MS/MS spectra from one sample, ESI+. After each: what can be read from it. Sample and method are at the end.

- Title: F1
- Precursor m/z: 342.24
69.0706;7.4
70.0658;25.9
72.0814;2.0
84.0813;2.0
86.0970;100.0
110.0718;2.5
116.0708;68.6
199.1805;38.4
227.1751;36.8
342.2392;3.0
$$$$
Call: Not annotated. tR 114 s.

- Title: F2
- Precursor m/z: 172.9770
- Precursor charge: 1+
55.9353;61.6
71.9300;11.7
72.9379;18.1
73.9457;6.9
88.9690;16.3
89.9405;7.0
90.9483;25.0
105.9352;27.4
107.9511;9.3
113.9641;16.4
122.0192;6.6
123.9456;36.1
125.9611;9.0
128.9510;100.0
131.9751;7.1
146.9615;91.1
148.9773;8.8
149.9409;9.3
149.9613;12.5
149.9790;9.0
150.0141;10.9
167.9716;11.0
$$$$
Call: Likely inorganic or metal-containing ion. tR 196 s.

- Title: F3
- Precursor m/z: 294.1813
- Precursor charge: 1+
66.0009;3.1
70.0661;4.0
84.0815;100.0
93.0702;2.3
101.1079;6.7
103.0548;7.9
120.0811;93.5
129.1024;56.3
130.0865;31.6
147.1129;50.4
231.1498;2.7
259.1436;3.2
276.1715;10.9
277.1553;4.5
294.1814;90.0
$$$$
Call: No annotation. tR 125 s.

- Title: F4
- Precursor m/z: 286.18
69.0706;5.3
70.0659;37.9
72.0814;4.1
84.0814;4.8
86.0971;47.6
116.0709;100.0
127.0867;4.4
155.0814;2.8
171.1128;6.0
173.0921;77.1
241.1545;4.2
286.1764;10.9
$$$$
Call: Unknown. tR 88 s.

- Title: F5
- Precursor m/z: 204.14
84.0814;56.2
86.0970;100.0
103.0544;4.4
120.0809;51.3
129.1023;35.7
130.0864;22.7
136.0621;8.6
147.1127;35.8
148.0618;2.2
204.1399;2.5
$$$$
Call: Unknown. tR 132 s.

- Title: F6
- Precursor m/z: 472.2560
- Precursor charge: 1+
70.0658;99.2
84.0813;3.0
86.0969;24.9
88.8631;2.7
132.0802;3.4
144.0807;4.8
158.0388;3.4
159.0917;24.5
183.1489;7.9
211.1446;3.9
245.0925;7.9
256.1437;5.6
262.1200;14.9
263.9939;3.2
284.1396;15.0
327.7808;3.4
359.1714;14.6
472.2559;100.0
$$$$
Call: Unassigned. tR 143 s.

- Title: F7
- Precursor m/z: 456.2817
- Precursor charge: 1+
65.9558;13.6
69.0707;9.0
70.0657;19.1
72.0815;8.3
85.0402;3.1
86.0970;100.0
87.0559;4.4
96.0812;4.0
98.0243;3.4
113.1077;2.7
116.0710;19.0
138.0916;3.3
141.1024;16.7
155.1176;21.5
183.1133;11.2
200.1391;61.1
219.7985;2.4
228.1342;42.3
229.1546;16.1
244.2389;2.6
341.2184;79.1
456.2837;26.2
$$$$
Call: No annotation. tR 135 s.

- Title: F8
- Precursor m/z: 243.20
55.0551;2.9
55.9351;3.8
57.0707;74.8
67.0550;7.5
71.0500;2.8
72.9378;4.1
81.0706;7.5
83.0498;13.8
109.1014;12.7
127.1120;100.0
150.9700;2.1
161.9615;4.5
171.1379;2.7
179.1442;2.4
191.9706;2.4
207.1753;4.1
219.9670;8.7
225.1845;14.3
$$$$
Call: No confident match or formula. tR 199 s.

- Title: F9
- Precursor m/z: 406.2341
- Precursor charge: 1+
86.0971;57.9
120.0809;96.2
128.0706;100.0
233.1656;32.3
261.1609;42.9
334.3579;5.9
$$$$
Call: Unknown. tR 156 s.

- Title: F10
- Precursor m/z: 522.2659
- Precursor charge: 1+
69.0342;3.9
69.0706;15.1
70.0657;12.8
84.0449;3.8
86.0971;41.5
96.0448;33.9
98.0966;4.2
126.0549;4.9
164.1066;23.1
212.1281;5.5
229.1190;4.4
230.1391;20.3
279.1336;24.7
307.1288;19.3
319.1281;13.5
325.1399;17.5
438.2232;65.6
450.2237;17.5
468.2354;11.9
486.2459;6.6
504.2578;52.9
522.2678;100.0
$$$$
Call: No confident match or formula. tR 128 s.

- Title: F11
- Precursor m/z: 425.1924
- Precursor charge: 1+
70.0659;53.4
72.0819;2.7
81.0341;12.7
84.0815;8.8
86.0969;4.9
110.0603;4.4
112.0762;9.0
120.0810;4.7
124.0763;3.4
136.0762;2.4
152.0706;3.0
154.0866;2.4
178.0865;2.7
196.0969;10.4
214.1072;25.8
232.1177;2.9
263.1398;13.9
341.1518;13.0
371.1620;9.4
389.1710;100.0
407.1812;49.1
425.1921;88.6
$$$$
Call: No annotation. tR 89 s.

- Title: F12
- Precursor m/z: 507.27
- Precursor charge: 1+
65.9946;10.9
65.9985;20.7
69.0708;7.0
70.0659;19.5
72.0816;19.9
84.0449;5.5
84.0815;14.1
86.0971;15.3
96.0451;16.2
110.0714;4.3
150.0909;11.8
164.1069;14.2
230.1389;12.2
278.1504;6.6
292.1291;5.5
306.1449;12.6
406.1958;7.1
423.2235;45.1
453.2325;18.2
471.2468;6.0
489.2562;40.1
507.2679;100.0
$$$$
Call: Not annotated. tR 113 s.

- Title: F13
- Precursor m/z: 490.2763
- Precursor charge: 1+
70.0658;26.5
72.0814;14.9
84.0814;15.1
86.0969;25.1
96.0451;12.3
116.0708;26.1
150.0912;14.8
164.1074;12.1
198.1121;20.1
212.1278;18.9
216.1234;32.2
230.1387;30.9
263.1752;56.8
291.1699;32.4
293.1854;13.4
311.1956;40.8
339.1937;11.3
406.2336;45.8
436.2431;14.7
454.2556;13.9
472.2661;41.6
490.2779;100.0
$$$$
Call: Unknown. tR 108 s.

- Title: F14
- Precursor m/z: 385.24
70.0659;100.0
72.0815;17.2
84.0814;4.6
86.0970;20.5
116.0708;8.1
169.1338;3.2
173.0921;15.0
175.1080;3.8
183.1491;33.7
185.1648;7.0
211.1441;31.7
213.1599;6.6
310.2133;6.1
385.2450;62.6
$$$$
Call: Unknown. tR 108 s.

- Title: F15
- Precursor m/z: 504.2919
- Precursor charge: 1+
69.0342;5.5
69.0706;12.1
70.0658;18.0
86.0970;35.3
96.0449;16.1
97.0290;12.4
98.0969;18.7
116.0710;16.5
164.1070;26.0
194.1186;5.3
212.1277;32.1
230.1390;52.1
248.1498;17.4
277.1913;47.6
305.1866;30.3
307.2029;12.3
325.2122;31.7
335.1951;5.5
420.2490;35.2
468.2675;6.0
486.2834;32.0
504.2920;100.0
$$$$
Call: Unassigned. tR 118 s.

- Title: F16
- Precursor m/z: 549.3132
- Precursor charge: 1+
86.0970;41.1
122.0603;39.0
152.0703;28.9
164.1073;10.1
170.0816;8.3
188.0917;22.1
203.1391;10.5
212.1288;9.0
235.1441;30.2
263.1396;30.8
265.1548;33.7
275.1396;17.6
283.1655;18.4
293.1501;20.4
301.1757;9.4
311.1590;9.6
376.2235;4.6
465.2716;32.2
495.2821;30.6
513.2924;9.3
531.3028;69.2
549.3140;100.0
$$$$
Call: Unknown. tR 152 s.

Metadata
Source: Pestalotiopsis
Mass spectrometer: Q Exactive Plus
Preparation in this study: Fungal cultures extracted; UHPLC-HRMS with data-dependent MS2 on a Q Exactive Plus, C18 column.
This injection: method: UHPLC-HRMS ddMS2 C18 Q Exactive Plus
Project: environmental fungi dataset 01
